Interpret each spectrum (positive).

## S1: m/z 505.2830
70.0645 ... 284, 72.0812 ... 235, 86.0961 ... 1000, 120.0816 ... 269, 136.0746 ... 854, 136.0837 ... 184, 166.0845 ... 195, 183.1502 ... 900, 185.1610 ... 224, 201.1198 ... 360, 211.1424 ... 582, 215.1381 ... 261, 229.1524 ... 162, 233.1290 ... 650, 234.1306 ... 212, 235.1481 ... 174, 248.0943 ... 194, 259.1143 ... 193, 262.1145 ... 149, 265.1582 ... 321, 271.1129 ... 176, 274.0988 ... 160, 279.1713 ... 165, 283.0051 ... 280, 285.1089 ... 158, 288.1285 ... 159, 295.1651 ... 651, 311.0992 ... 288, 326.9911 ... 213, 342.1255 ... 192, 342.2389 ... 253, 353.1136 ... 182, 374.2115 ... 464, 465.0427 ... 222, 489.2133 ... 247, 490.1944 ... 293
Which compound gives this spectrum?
Low-mass fragments fit 120.0816 C8H10N+, 86.0961 C5H12N+, 72.0812 C4H10N+. Possible markers: 120.0816 (phenylalanine immonium), 86.0961 (leucine or isoleucine immonium). No formula scored well. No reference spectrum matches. Retention 180 s.

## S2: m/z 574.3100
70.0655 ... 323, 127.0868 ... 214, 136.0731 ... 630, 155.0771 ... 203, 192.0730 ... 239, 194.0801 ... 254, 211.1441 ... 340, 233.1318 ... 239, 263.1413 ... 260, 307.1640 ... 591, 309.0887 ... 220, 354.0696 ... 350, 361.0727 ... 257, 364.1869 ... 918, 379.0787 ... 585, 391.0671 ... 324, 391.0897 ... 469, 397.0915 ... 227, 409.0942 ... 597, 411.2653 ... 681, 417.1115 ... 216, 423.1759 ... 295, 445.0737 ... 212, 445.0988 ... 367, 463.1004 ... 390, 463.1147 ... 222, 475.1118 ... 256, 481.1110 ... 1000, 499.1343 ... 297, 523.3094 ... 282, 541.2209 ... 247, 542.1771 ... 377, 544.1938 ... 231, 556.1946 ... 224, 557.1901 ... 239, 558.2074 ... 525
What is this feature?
Low-mass fragments fit 127.0868 C6H11N2O+, 70.0655 C4H8N+. Possible markers: 70.0655 (proline immonium). No formula scored well. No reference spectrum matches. Retention 180 s.

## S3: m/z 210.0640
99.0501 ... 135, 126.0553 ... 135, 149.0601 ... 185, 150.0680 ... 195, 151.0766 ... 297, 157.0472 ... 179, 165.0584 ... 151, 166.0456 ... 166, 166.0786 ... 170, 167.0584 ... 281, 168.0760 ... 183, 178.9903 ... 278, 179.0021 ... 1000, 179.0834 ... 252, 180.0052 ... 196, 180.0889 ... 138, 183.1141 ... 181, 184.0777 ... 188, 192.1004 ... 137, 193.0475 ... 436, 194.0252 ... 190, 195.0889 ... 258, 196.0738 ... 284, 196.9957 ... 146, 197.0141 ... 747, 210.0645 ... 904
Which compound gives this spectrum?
Mass differences fit HNCO to 167.0584. No formula scored well. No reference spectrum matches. Retention 180 s.

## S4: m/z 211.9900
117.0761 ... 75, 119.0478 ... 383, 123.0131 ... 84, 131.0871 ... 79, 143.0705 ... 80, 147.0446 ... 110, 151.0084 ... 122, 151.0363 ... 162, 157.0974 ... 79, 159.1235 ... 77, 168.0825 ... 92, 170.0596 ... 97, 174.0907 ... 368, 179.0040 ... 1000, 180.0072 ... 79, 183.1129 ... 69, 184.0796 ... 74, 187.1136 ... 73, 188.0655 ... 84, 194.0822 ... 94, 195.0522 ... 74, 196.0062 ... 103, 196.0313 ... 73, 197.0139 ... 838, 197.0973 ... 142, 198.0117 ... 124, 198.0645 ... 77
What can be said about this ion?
No formula scored well. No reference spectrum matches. Retention 182 s.

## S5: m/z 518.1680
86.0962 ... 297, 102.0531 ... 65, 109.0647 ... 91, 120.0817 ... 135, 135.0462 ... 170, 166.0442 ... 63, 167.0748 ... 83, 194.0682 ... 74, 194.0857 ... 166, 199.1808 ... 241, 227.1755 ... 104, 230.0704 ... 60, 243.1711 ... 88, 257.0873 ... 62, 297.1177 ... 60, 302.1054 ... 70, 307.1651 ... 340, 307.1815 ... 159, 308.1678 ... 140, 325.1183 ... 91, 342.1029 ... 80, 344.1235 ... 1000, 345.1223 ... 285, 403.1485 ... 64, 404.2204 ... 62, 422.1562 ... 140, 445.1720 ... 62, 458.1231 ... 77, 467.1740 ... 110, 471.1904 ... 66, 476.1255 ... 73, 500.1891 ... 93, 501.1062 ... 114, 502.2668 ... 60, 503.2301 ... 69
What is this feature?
Low-mass fragments fit 120.0817 C8H10N+, 86.0962 C5H12N+. Possible markers: 86.0962 (leucine or isoleucine immonium). No formula scored well. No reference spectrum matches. Retention 184 s.

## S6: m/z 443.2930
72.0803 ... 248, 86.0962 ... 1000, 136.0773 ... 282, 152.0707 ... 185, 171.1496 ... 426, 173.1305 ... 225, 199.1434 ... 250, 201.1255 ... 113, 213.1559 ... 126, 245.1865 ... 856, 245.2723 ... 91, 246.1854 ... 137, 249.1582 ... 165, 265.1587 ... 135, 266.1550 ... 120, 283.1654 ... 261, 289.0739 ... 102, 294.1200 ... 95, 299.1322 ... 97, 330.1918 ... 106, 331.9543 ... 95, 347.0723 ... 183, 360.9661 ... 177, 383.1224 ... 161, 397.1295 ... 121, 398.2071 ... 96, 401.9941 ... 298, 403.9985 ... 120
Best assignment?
Low-mass fragments fit 171.1496 C9H19N2O+, 86.0962 C5H12N+, 72.0803 C4H10N+. Possible markers: 86.0962 (leucine or isoleucine immonium). No formula scored well. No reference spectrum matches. Retention 184 s.

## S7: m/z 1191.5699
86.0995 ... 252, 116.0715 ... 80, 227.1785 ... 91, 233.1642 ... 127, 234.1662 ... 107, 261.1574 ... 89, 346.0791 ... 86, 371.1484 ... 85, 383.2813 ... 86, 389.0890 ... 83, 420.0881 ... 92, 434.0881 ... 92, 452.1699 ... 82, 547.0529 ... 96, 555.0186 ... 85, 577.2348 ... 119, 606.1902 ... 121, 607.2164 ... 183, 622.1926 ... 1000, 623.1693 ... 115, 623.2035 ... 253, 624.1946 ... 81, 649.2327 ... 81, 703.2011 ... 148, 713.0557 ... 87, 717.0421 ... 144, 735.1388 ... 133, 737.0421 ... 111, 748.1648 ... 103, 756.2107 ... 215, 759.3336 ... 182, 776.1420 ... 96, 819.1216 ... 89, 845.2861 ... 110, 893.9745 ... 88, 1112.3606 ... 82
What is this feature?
Low-mass fragments fit 116.0715 C5H10NO2+. No formula scored well. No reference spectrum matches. Retention 186 s.

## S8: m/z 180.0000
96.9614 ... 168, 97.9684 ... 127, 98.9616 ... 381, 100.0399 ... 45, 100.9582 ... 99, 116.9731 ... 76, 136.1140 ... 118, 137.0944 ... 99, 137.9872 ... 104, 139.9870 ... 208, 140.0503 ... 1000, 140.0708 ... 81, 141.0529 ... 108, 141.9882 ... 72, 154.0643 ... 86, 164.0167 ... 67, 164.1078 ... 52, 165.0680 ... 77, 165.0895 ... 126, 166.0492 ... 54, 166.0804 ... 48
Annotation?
No formula scored well. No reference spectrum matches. Retention 187 s.

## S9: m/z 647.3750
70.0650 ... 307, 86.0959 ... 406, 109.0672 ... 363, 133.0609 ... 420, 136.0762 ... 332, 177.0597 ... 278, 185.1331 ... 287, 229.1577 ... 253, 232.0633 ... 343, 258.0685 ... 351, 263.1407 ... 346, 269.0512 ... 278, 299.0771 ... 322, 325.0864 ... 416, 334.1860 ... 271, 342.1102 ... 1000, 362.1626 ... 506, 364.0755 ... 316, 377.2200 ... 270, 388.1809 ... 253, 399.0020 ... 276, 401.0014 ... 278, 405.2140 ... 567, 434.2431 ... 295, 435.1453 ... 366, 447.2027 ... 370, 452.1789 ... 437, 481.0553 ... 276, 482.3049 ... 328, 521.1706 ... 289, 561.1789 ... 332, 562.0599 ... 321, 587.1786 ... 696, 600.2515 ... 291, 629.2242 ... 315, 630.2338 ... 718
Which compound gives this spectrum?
Low-mass fragments fit 136.0762 C8H10NO+, 86.0959 C5H12N+, 70.0650 C4H8N+. Possible markers: 136.0762 (tyrosine immonium), 86.0959 (leucine or isoleucine immonium), 70.0650 (proline immonium). No formula scored well. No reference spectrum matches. Retention 193 s.

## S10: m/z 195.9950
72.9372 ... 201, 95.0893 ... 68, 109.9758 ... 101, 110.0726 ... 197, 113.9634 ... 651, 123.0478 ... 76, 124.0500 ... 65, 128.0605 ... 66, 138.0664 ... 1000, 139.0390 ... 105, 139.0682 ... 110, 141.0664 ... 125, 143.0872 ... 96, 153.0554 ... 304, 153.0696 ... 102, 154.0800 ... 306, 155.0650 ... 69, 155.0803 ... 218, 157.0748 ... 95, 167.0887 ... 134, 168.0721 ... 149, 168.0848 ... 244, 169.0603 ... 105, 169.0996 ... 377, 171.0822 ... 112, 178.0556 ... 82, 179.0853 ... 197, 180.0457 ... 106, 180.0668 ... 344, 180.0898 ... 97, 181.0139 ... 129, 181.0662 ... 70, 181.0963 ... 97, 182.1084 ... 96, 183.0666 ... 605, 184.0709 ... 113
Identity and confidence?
No formula scored well. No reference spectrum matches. Retention 194 s.

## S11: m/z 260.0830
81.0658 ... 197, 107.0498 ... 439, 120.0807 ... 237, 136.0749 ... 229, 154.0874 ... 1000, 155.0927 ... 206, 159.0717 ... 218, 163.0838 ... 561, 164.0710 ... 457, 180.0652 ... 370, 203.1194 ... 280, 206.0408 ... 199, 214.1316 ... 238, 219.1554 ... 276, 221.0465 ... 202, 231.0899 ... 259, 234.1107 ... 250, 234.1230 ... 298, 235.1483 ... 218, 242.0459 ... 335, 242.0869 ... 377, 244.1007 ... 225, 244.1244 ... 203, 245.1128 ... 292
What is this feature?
Low-mass fragments fit 120.0807 C8H10N+, 107.0498 C7H7O+. Possible markers: 120.0807 (phenylalanine immonium). No formula scored well. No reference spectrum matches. Retention 197 s.

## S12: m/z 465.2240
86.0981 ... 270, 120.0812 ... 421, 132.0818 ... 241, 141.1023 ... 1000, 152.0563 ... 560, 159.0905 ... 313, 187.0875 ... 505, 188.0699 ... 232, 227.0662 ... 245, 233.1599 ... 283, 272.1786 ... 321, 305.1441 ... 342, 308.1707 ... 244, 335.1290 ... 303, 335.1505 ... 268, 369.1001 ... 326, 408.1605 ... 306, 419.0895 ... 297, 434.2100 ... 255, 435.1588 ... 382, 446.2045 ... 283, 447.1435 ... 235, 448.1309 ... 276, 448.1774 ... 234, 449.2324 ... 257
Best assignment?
Low-mass fragments fit 132.0818 C9H10N+, 120.0812 C8H10N+. Possible markers: 120.0812 (phenylalanine immonium). Candidate ion formulas, none certain: C23H33N2O8+ 0.11. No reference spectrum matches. Retention 199 s.

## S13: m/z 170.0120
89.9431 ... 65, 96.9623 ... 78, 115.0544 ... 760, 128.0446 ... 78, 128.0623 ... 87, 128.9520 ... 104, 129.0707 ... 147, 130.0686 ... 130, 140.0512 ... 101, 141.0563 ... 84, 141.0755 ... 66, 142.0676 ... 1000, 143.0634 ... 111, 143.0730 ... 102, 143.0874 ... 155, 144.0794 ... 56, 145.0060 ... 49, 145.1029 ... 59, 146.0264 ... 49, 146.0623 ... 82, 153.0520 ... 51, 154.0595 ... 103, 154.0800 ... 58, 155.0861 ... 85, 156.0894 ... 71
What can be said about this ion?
No formula scored well. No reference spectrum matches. Retention 201 s.

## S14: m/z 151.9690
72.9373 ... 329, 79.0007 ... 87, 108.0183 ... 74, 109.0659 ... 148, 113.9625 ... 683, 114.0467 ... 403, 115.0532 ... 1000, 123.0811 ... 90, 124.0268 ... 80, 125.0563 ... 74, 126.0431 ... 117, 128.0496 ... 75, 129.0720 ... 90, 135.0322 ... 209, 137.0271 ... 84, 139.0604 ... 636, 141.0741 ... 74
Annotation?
No formula scored well. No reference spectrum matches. Retention 201 s.

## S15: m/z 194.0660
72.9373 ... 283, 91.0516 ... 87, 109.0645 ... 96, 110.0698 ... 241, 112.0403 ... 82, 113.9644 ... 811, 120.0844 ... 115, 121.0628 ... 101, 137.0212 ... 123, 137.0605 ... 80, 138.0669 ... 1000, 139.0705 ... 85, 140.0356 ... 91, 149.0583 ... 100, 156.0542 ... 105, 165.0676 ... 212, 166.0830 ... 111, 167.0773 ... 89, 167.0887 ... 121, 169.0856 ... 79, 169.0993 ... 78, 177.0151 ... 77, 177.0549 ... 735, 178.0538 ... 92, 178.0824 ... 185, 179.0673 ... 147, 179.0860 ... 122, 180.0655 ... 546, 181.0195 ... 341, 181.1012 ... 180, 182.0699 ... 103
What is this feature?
No formula scored well. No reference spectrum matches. Retention 202 s.

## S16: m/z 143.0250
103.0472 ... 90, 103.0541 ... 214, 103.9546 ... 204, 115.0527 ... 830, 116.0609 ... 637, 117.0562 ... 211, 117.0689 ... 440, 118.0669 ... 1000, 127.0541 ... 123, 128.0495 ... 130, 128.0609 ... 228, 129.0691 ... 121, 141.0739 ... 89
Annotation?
No formula scored well. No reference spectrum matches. Retention 207 s.

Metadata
Organism or sample type: Lecanicillium psalliotae
Instrument: Xevo TQ MS
Medium: oats
Strain: H35
Project: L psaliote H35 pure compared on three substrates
